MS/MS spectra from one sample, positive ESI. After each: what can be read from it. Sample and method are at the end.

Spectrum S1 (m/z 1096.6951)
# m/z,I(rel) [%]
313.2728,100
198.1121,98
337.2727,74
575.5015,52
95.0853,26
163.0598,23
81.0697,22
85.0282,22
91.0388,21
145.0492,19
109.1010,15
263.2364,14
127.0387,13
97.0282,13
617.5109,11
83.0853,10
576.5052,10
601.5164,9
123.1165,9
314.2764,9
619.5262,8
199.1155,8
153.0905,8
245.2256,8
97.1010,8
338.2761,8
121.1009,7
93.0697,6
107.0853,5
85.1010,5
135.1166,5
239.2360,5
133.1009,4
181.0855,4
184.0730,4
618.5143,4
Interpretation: By mass alone: 163.0598 C6H11O5+, 145.0492 C6H9O4+, 127.0387 C6H7O3+, 123.1165 C9H15+, 109.1010 C8H13+, 107.0853 C8H11+, 97.1010 C7H13+, 97.0282 C5H5O2+, 95.0853 C7H11+, 93.0697 C7H9+, 91.0388 C3H7O3+, 85.1010 C6H13+, 85.0282 C4H5O2+, 83.0853 C6H11+, 81.0697 C6H9+. Possible markers: 163.0598 (hexose oxonium). It comes off at 582 s.

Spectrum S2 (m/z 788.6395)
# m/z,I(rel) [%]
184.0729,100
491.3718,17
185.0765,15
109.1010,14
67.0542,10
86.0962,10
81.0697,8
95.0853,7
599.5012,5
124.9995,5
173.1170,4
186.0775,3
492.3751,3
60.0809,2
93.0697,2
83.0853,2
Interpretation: By mass alone: 109.1010 C8H13+, 95.0853 C7H11+, 86.0962 C5H12N+, 81.0697 C6H9+, 67.0542 C5H7+. It comes off at 582 s.

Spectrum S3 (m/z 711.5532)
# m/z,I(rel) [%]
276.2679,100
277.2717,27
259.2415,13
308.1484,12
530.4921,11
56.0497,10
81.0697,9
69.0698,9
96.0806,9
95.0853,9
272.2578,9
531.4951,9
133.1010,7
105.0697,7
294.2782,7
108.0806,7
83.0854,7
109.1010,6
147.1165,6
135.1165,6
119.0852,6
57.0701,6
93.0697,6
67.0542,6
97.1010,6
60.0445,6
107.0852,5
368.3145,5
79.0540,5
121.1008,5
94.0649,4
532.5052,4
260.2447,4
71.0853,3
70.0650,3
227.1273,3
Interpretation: Tentative composition C40H75N2O8+. This scan alone may not settle the call. Confidence 0.74. It comes off at 582 s.
Assigned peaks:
- 56.0497 C3H6N+
- 57.0701 C4H9+
- 60.0445 C2H6NO+
- 67.0542 C5H7+
- 69.0698 C5H9+
- 79.0540 C6H7+
- 81.0697 C6H9+
- 83.0854 C6H11+
- 93.0697 C7H9+
- 94.0649 C6H8N+
- 95.0853 C7H11+
- 96.0806 C6H10N+
- 97.1010 C7H13+
- 105.0697 C8H9+
- 107.0852 C8H11+
- 108.0806 C7H10N+
- 109.1010 C8H13+
- 119.0852 C9H11+
- 133.1010 C10H13+
- 135.1165 C10H15+
- 147.1165 C11H15+
- 259.2415 C19H31+
- 272.2578 C16H34NO2+
- 276.2679 C19H34N+
- 294.2782 C19H36NO+
- 308.1484 C16H22NO5+
- 368.3145 C22H42NO3+
- 530.4921 C35H64NO2+

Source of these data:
Sample origin: Alternaria
Instrument: Q Exactive
Preparation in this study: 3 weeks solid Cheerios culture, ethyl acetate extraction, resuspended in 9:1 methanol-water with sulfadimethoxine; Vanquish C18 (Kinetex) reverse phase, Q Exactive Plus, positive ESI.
Material: fungal culture extract
Extract: ethyl acetate
Time: 3 weeks
Method: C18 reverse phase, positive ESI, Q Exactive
Title: Chemical and Genetic Fungal Diversity
Keywords: LCMS, ALTERNARIA
Accession: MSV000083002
